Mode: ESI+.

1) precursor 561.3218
high [40-100%] at m/z 227.1259 [C12H19O4+]	125.0953 [C8H13O+]	373.2189 [C19H33O7+]	189.1097	245.1354 [C12H21O5+]	355.2080 [C19H31O6+]	213.1108 [C11H17O4+].
mid [10-40%] at m/z 401.2146 [C20H33O8+]	171.1003 [C9H15O3+]	157.0851 [C8H13O3+]	559.3206	525.3033 [C28H45O9+ (2 H2O lost)]	97.1007 [C7H13+]	175.0953 [C8H15O4+]	387.2328 [C20H35O7+]	369.2210	543.3061	111.0794 [C7H11O+]	83.0860 [C6H11+]	129.0896 [C7H13O2+]	228.1261	184.0710	370.2270	231.1193 [C18H15+]	153.0900 [C9H13O2+]	559.2787	374.2235	281.1709	415.2396	233.0734	371.2039 [C19H31O7+]	416.2344	397.2122.
low [0-10%] at m/z 559.2424	505.3089	356.2103.
Interpretation: Best ion formula, uncertain: C28H49O11+. Eluted at 5.5 min.

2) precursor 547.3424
high [40-100%] at m/z 387.2339 [C20H35O7+]	125.0954 [C8H13O+]	337.1010	189.1089	369.2218	359.2382	245.1354 [C12H21O5+].
mid [10-40%] at m/z 217.1407 [C11H21O4+]	171.0997 [C9H15O3+]	227.1243	388.2381	529.3329 [C28H49O9+ (H2O lost)]	143.1053 [C8H15O2+]	107.0844 [C8H11+]	97.1002 [C7H13+]	545.3351	233.0752	295.1892 [C17H27O4+]	338.1040	153.0892 [C9H13O2+]	511.3229 [C28H47O8+ (2 H2O lost)]	530.3325	83.0850 [C6H11+]	228.1256.
low [0-10%] at m/z 267.1930 [C16H27O3+]	190.1152	370.2232	135.0796 [C9H11O+]	199.1308 [C11H19O3+]	261.1053	79.0531 [C6H7+]	193.1188	229.1359	512.3285	277.1780 [C17H25O3+]	307.0921.
Interpretation: C28H51O10+; most likely C28H50O10 as [M+H]+. No structure assigned. A better scan would help confirm this. Estimated probability 0.70. Eluted at 5.6 min.

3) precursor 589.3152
high [40-100%] at m/z 227.1248	401.2130 [C20H33O8+]	213.1098 [C11H17O4+]	383.2028 [C20H31O7+]	189.1096.
mid [10-40%] at m/z 125.0945 [C8H13O+]	415.2278 [C21H35O8+]	397.2182 [C21H33O7+]	171.0995 [C9H15O3+]	553.2971 [C29H45O10+ (2 H2O lost)]	157.0843 [C8H13O3+]	571.3053 [C29H47O11+ (H2O lost)]	175.0943 [C8H15O4+]	153.0893 [C9H13O2+]	245.1365 [C12H21O5+]	228.1280	384.2044	402.2169.
low [0-10%] at m/z 365.1916 [C20H29O6+]	97.1003 [C7H13+]	139.0738 [C8H11O2+]	535.2831	83.0853 [C6H11+]	111.0785 [C7H11O+]	190.1122	554.2958	214.1114	572.3083	398.2207	416.2280	379.2086 [C21H31O6+]	143.1044	107.0847	135.0785	536.2833	231.1214.
Interpretation: Best ion formula, uncertain: C29H49O12+. This ion alone may not settle the call. Estimated probability 0.71. Eluted at 5.6 min.

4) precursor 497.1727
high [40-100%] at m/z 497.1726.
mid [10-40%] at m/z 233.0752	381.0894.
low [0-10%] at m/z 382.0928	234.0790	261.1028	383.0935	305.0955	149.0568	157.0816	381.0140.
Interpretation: Best ion formula, uncertain: C25H30NaO9+. A better scan would help confirm this. Eluted at 5.7 min.

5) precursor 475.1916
high [40-100%] at m/z 149.0582 [C9H9O2+].
mid [10-40%] at m/z 105.0326 [C7H5O+]	150.0612.
low [0-10%] at m/z 163.0749 [C10H11O2+]	193.0833	149.0260	257.0960 [C19H13O+]	429.3325	361.1228	262.1089	473.2854	193.0489	215.0174	355.1672	233.0746.
Interpretation: C25H31O9+; most likely C25H30O9 as [M+H]+. No structure assigned. Class: Benzene and substituted derivatives. This ion alone may not settle the call. Estimated probability 0.78. Eluted at 5.7 min.

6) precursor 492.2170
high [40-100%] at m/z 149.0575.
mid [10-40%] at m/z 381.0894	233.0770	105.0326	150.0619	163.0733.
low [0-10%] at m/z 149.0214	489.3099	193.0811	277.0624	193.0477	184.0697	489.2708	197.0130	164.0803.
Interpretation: Best ion formula, uncertain: C25H34NO9+. This ion alone may not settle the call. Some main peaks are unassigned, so the spectrum may be mixed. Eluted at 5.7 min.

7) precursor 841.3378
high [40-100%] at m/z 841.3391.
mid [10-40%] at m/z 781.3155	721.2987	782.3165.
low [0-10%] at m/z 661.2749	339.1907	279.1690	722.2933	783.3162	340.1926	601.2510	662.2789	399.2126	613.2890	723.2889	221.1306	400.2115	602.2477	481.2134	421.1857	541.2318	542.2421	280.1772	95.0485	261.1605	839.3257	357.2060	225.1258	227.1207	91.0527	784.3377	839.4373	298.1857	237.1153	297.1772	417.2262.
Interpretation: Mass differences fit C2H4O2 to 781.3155, C6H12O6 to 661.2749. No confident formula. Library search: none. Eluted at 5.7 min.

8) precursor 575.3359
high [40-100%] at m/z 227.1249 [C12H19O4+]	189.1098 [C9H17O4+]	125.0951 [C8H13O+]	387.2337 [C20H35O7+]	369.2221	171.0997 [C9H15O3+].
mid [10-40%] at m/z 245.1355 [C12H21O5+]	415.2286 [C21H35O8+]	337.1010	97.1011 [C7H13+]	539.3160 [C29H47O9+ (2 H2O lost)]	557.3235	261.1068	153.0898 [C9H13O2+]	388.2371	190.1122	397.2156	365.1321	228.1284	143.1055 [C8H15O2+].
low [0-10%] at m/z 107.0848 [C8H11+]	370.2246	416.2288	558.3309	540.3184	295.1866	135.0778	83.0857 [C6H11+]	126.0989	277.1755	246.1370	338.1034	398.2157	399.2260	229.1421	199.1314.
Interpretation: Best ion formula, uncertain: C29H51O11+. Eluted at 5.7 min.

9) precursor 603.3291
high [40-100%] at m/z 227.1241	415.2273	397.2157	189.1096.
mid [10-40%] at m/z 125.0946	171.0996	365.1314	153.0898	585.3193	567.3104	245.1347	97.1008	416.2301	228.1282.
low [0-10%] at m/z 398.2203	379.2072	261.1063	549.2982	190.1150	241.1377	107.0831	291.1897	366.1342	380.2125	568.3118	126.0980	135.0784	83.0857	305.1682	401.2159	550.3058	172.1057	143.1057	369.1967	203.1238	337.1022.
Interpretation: Best ion formula, uncertain: C30H49O12+. What was isolated is the M+2 isotope of that ion. Eluted at 5.8 min.

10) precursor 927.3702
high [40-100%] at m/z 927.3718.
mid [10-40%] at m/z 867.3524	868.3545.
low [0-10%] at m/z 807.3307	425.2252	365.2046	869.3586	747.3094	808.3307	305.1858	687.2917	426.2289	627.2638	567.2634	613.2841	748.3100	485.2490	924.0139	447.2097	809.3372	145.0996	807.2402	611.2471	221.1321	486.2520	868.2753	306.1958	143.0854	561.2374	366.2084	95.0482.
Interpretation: Mass differences fit C2H4O2 to 867.3524, C6H12O6 to 747.3094. No confident formula. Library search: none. Eluted at 5.9 min.

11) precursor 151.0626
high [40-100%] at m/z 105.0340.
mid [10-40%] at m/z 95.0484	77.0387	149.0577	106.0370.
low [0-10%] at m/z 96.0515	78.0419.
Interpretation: The ion is C6H7N4O+. A better scan would help confirm this. Some main peaks are unassigned, so the spectrum may be mixed. Eluted at 6.0 min.

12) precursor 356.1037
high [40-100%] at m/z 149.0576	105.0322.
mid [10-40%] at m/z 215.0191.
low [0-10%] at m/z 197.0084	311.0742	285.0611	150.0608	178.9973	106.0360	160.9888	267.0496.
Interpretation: Candidate ion formulas, none certain: C15H19FN3O4S+ (100% of fragment height). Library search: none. Eluted at 6.1 min.

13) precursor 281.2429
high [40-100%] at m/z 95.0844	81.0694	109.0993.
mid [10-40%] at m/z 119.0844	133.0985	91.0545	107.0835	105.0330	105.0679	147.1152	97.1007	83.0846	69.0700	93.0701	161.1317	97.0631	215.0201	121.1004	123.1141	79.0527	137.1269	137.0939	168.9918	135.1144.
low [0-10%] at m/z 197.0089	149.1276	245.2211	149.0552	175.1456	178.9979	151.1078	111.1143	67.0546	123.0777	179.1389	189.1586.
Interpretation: Small ions: 69.0700 C5H9+. No confident formula. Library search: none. Eluted at 6.1 min.

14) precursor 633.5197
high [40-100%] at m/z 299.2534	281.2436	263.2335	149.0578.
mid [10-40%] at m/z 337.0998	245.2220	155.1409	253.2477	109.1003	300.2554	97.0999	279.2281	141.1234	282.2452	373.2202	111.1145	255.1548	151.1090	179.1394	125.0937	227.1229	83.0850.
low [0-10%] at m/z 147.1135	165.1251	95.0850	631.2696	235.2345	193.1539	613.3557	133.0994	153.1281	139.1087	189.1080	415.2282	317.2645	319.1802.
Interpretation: Small ions: 97.0999 C7H13+, 83.0850 C6H11+. No confident formula. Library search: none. Eluted at 6.2 min.

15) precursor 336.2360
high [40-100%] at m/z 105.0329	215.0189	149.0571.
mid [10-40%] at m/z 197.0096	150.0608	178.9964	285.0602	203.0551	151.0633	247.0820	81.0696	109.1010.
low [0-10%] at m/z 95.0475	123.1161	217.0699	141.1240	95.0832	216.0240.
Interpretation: Best ion formula, uncertain: C16H34NO6+. This spectrum alone may not be enough to confirm it. Some main peaks are unassigned, so the spectrum may be mixed. Eluted at 6.2 min.

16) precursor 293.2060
high [40-100%] at m/z 293.2064 [C16H30NaO3+ precursor].
mid [10-40%] at m/z 95.0481	151.1088 [C8H16NaO+]	215.0200.
low [0-10%] at m/z 149.0952	197.0108	105.0331	81.0704 [C6H9+]	163.1094 [C9H16NaO+]	105.0668	179.1400 [C10H20NaO+]	223.1291 [C11H20NaO3+ (C5H10 lost)]	121.0613 [C6H10NaO+]	135.1140	121.0999	178.9955	145.1003	131.0835	275.2004 [C16H28NaO2+ (H2O lost)]	107.0849	152.1115	237.1434 [C12H22NaO3+ (C4H8 lost)]	91.0550 [C7H7+]	149.0594	95.0838	119.0826	165.1194	123.0790	109.0641	180.1431.
Interpretation: Best ion formula, uncertain: C16H30NaO3+. A better scan would help confirm this. Estimated probability 0.61. Eluted at 6.2 min.

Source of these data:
Organism: Homo sapiens
Acquired on: maXis
Preparation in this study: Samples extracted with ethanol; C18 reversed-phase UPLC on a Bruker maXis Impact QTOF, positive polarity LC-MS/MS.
Clinical group: healthy late preterm infant
Method: C18 RP-UPLC maXis Impact positive mode
Material: oral cavity swab
